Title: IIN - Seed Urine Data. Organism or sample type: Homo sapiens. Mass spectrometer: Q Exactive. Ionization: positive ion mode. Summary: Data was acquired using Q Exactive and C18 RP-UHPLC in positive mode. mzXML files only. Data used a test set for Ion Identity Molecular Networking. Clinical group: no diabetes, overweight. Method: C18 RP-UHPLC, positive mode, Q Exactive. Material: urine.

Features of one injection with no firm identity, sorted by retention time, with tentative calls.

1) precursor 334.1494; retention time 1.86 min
strong (>30%): 158.117 [C8H16NO2+]
medium (5-30%): 85.029 [C4H5O2+] 86.096 [C5H12N+] 90.037 97.065 [C6H9O+] 114.066 116.070 [C5H10NO2+] 122.027 130.049 [C5H8NO3+] 162.022 334.148 [C14H24NO8+ (precursor)]
weak (<5%): 70.065 [C4H8N+] 159.121 200.128 [C10H18NO3+]
Assignment: C14H24NO8+; most likely C14H23NO8 as [M+H]+. No structure assigned. (p = 0.82)

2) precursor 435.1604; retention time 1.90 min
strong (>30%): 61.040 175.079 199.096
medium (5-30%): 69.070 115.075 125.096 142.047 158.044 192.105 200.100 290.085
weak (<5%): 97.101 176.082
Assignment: Small ions: 125.096 C8H13O+, 69.070 C5H9+.

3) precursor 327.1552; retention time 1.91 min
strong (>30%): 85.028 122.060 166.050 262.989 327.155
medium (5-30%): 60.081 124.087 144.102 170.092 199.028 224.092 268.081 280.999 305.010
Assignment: Reads as metal adduct ion. (p = 0.54)

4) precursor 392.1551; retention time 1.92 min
strong (>30%): 199.096 [C10H15O4+]
medium (5-30%): 97.101 [C7H13+] 114.066 125.096 [C8H13O+] 149.023 [C8H5O3+] 215.125 216.124 [C10H18NO4+]
weak (<5%): 71.086 [C5H11+] 107.085 150.027 181.086 200.100 217.108 374.182
Assignment: Best ion formula, uncertain: C16H26NO10+. (p = 0.79)

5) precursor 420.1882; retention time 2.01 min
strong (>30%): 61.040 165.091 [C10H13O2+] 183.101 [C10H15O3+] 191.106 [C12H15O2+]
medium (5-30%): 93.070 [C7H9+] 121.101 [C9H13+] 131.085 [C10H11+] 136.062 137.096 [C9H13O+] 149.096 [C10H13O+] 152.070 [C8H10NO2+] 167.106 [C10H15O2+] 209.117 [C12H17O3+] 287.124
Assignment: Best ion formula, uncertain: C18H30NO10+. A better scan would help confirm this. (p = 0.69)

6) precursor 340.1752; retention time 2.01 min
strong (>30%): 85.028 [C4H5O2+] 120.044 [C7H6NO+] 340.175 [C17H26NO6+ (precursor)]
medium (5-30%): 60.081 [C3H10N+] 163.039 [C9H7O3+] 163.075 [C10H11O2+] 179.070 [C10H11O3+] 195.076 281.101 [C14H17O6+]
weak (<5%): 133.065 161.060 162.055 197.081 [C10H13O4+]
Assignment: C17H26NO6+; most likely C17H25NO6 as [M+H]+. No structure assigned. (p = 0.84)

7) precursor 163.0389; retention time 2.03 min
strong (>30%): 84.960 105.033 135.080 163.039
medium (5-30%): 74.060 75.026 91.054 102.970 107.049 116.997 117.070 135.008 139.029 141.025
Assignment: Precursor loses C2H4 to 135.008, C2H6O to 116.997. Small ions: 91.054 C7H7+, 74.060 C3H8NO+.

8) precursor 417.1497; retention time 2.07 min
strong (>30%): 61.040 163.075 [C10H11O2+]
medium (5-30%): 91.054 [C7H7+] 119.085 [C9H11+] 141.018 [C6H5O4+] 145.065 [C10H9O+]
weak (<5%): 145.101
Assignment: Best ion formula, uncertain: C17H25N2O10+. This ion alone may not settle the call. (p = 0.52)

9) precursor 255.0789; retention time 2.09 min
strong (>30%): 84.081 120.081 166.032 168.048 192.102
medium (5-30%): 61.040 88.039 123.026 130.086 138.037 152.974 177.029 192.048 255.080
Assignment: Candidate ion formulas, none certain: C11H15N2O3S+, score 0.53. The first would be C11H14N2O3S as [M+H]+. Under C11H15N2O3S+: main product ions: 192.102 C11H14NO2+, 192.048 C10H10NOS+, 177.029 C8H5N2O3+, 168.048 C8H10NOS+, 166.032 C8H8NOS+, 138.037 C7H8NS+, 130.086 C6H12NO2+, 123.026 C7H7S+, 120.081 C8H10N+, 88.039 C3H6NO2+, 84.081 C5H10N+.

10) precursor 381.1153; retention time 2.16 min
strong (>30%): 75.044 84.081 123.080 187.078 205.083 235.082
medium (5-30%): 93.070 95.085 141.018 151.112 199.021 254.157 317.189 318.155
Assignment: Precursor loses C6H8O6 to 205.083. Small ions: 151.112 C10H15O+, 95.085 C7H11+, 93.070 C7H9+, 84.081 C5H10N+, 75.044 C3H7O2+.

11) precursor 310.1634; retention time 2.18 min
strong (>30%): 85.028 [C4H5O2+] 149.060 [C9H9O2+] 251.139 310.164 [C16H24NO5+ (precursor)]
medium (5-30%): 60.081 [C3H10N+] 87.044 [C4H7O2+] 114.066 121.065 [C8H9O+] 130.050 [C5H8NO3+] 136.076 [C8H10NO+] 189.066 251.091 [C13H15O5+] 275.102 293.112
Assignment: Best ion formula, uncertain: C16H24NO5+. (p = 0.83)

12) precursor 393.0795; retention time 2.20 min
strong (>30%): 217.047 [C10H10NaO4+]
medium (5-30%): 61.040 72.081 84.081 114.066 130.065 149.023 [C8H5O3+] 150.026 153.091 [C9H13O2+] 165.091 [C10H13O2+] 183.101 [C10H15O3+] 199.096 [C10H15O4+] 217.134 393.077 [C16H18NaO10+ (precursor)]
Assignment: Best ion formula, uncertain: C16H18NaO10+. A better scan would help confirm this. (p = 0.60)

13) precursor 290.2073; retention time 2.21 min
strong (>30%): 129.066 [C5H9N2O2+] 130.050 [C5H8NO3+] 147.076 [C5H11N2O3+]
medium (5-30%): 71.086 [C5H11+] 83.060 [C4H7N2+] 84.044 [C4H6NO+] 85.028 [C4H5O2+] 99.080 [C6H11O+] 101.071 [C4H9N2O+] 116.107 [C6H14NO+] 144.081 [C10H10N+] 227.140 [C11H19N2O3+] 228.123 245.149 [C11H21N2O4+]
Assignment: Best ion formula, uncertain: C13H28N3O4+. (p = 0.60)

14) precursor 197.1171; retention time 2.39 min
strong (>30%): 107.085 [C8H11+] 121.028 133.101 [C10H13+] 135.117 [C10H15+] 179.106 [C11H15O2+] 197.116 [C11H17O3+ (precursor)]
medium (5-30%): 93.070 [C7H9+] 105.070 [C8H9+] 107.049 [C7H7O+] 122.032 137.059 [C8H9O2+] 151.076 [C9H11O2+] 152.081 161.096 [C11H13O+]
Assignment: The ion is C11H17O3+. May be an in-source fragment. (p = 0.92)

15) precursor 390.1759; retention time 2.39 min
strong (>30%): 197.117 [C11H17O3+]
medium (5-30%): 85.028 [C4H5O2+] 107.085 [C8H11+] 121.101 [C9H13+] 135.117 [C10H15+] 141.018 [C6H5O4+] 149.023 [C8H5O3+] 151.075 [C9H11O2+] 177.164 [C13H21+] 179.070 [C10H11O3+] 179.106 [C11H15O2+] 197.081 [C10H13O4+] 198.120
weak (<5%): 161.096 [C11H13O+]
Assignment: C17H28NO9+; most likely C17H24O9 as [M+NH4]+. No structure assigned. (p = 0.78)

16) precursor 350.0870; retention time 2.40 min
strong (>30%): 129.055 [C6H9O3+] 146.060 [C9H8NO+] 174.055 [C10H8NO2+]
medium (5-30%): 71.049 [C4H7O+] 85.028 [C4H5O2+] 111.044 [C6H7O2+] 133.101 [C10H13+] 169.122 175.112 193.122 211.133 229.143 332.076 [C16H14NO7+] 350.088 [C16H16NO8+ (precursor)]
Assignment: C16H16NO8+; most likely C16H15NO8 as [M+H]+. No structure assigned. A better scan would help confirm this. (p = 0.85)

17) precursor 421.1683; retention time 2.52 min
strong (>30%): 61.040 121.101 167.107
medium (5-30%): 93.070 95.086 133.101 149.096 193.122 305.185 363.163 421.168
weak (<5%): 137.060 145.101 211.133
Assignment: Small ions: 149.096 C10H13O+, 133.101 C10H13+, 121.101 C9H13+, 95.086 C7H11+, 93.070 C7H9+.

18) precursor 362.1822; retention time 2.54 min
strong (>30%): 85.028 [C4H5O2+] 257.139 [C13H21O5+] 362.182 [C16H28NO8+ (precursor)]
medium (5-30%): 107.086 [C8H11+] 109.101 [C8H13+] 123.117 [C9H15+] 133.101 [C10H13+] 151.112 [C10H15O+] 161.107 167.107 [C10H15O2+] 169.122 [C10H17O2+] 173.118 [C9H17O3+] 184.076 [C12H10NO+] 320.172 [C14H26NO7+]
Assignment: Best ion formula, uncertain: C16H28NO8+. This ion alone may not settle the call. (p = 0.56)

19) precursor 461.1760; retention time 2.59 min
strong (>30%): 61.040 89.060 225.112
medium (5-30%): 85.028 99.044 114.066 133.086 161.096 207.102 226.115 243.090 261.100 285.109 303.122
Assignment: Small ions: 133.086 C6H13O3+, 114.066 C4H8N3O+, 99.044 C5H7O2+, 89.060 C4H9O2+, 85.028 C4H5O2+. Candidate ion formulas, none certain: C19H29N2O11+, score 0.45.

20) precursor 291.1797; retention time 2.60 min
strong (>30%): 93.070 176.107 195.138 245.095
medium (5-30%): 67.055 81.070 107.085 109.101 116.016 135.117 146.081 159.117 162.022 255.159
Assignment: Precursor loses 2 H2O to 255.159. Small ions: 109.101 C8H13+, 93.070 C7H9+, 81.070 C6H9+, 67.055 C5H7+.

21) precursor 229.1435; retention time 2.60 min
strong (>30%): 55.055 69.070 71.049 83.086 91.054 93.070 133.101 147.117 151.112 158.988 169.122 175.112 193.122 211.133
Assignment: Precursor loses H2O to 211.133, 2 H2O to 193.122, C2H4O2 to 169.122, C6H10O4 to 83.086. Small ions: 169.122 C10H17O2+, 151.112 C10H15O+, 93.070 C7H9+, 83.086 C6H11+, 71.049 C4H7O+, 69.070 C5H9+, 55.055 C4H7+.

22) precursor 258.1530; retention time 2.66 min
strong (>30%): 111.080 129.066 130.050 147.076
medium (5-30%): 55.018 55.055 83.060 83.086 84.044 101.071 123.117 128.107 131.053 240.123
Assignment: Small ions: 147.076 C5H11N2O3+, 128.107 C7H14NO+, 123.117 C9H15+, 111.080 C7H11O+, 101.071 C4H9N2O+, 84.044 C4H6NO+, 83.086 C6H11+, 55.055 C4H7+, 55.018 C3H3O+.

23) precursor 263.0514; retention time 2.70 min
strong (>30%): 122.027 [C3H8NO2S+] 130.050 [C5H8NO3+ (*CC(NC(C)=O)C(=O)O)] 134.009 [C4H8NS2+ (*SC(=S)NCC=C)]
medium (5-30%): 76.022 [C2H6NS+] 81.070 [C6H9+] 84.044 [C4H6NO+] 88.039 [C3H6NO2+] 95.086 [C7H11+] 100.022 [C4H6NS+ (*C(=S)NCC=C)] 118.032 [C4H8NOS+] 123.080 [C8H11O+] 146.027 [C5H8NO2S+] 164.038 [C5H10NO3S+ (*SCC(NC(C)=O)C(=O)O)] 191.107
Assignment: [M+H]+ of C9H14N2O3S2, probably N-Acetyl-S-(N-allylthiocarbamoyl)-cysteine, C=CCNC(=S)SCC(NC(C)=O)C(=O)O. Class: Carboxylic acids and derivatives. (p = 0.72).
Possible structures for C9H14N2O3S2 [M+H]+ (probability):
  N-Acetyl-S-(N-allylthiocarbamoyl)-cysteine, C=CCNC(=S)SCC(NC(C)=O)C(=O)O, p=72%
  other, p=28%

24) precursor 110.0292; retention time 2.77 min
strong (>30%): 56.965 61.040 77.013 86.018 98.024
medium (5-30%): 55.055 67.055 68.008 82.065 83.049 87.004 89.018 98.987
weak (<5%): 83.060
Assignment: Unknown.

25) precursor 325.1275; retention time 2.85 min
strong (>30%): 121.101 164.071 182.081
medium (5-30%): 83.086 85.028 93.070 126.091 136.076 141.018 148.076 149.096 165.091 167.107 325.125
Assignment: The ion is C16H21O7+. A better scan would help confirm this. Much of the strong signal is not assigned to this ion.

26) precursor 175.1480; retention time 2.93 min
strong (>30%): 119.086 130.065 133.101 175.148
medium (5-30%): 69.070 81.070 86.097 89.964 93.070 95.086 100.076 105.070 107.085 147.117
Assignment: Precursor loses C2H4 to 147.117, C3H6 to 133.101, C4H8 to 119.086. Small ions: 147.117 C11H15+, 133.101 C10H13+, 119.086 C9H11+, 107.085 C8H11+, 105.070 C8H9+, 95.086 C7H11+, 93.070 C7H9+, 81.070 C6H9+, 69.070 C5H9+.

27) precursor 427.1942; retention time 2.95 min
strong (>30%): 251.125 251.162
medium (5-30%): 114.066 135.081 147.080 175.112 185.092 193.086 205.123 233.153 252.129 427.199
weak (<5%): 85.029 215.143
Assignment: Best ion formula, uncertain: C21H31O9+. A better scan would help confirm this.

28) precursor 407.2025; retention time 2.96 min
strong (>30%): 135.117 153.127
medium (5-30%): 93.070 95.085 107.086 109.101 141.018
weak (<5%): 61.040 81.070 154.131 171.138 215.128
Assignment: Small ions: 153.127 C10H17O+, 135.117 C10H15+, 109.101 C8H13+, 107.086 C8H11+, 95.085 C7H11+, 93.070 C7H9+. Candidate ion formulas, none certain: C17H31N2O9+, score 0.31.

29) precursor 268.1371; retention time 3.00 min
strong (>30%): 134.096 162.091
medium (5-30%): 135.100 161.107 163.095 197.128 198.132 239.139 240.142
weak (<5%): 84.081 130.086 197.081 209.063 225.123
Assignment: Small ions: 134.096 C9H12N+. Candidate ion formulas, none certain: C14H22NO2S+, score 0.17.
